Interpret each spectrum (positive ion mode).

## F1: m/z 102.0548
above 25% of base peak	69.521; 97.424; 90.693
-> The ion is C4H8NO2+. May be an in-source fragment. Much of the strong signal is not assigned to this ion. Eluted at 0.8 min. Collision energy 30.

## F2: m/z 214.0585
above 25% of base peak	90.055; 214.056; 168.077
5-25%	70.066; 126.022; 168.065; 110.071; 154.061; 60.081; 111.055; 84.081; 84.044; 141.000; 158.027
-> Likely Citrulline, NC(=O)NCCCC(N)C(=O)O (C6H13N3O3, [M+K]+). This ion alone may not settle the call. Eluted at 0.8 min. Collision energy 30.
Annotated peaks: m/z 60.081 C3H10N+ loss of C3H3KN2O3; m/z 70.066 C4H8N+ loss of C2H5KN2O3; m/z 84.044 C4H6NO+ loss of C2H7KN2O2; m/z 84.081 C5H10N+ loss of CH3KN2O3; m/z 90.055 C3H8NO2+ loss of C3H5KN2O; m/z 110.071 C5H8N3+ loss of CH5KO3; m/z 111.055 C5H7N2O+ loss of CH6KNO2; m/z 214.056 C6H13KN3O3+ (precursor)

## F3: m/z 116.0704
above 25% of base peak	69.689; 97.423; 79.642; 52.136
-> The ion is C5H10NO2+. May be an in-source fragment. Much of the strong signal is not assigned to this ion. Eluted at 0.8 min. Collision energy 30.

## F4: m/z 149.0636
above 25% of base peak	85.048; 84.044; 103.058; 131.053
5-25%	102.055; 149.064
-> The ion is C5H10NO4+. What was isolated is the M+1 isotope of that ion. Eluted at 0.8 min. Collision energy 30.

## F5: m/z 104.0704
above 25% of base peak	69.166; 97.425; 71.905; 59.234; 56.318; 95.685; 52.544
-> Best ion formula, uncertain: C4H10NO2+. May be an in-source fragment. Much of the strong signal is not assigned to this ion. Eluted at 0.8 min. Collision energy 30.

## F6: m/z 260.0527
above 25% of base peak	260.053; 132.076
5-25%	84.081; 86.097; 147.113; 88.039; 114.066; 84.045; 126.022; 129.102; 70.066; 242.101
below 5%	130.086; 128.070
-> The ion is C8H15KNO6+. This ion alone may not settle the call. Eluted at 0.8 min. Collision energy 30.

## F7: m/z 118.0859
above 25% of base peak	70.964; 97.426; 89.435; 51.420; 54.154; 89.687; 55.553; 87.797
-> Best ion formula, uncertain: C5H12NO2+. May be an in-source fragment. Much of the strong signal is not assigned to this ion. Eluted at 0.8 min. Collision energy 30.

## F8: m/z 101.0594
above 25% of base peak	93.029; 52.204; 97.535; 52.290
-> Best ion formula, uncertain: C5H9O2+. A better scan would help confirm this. Much of the strong signal is not assigned to this ion. Eluted at 0.8 min. Collision energy 30.

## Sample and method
Mass spectrometer: Thermo Scientific Q Exactive Plus
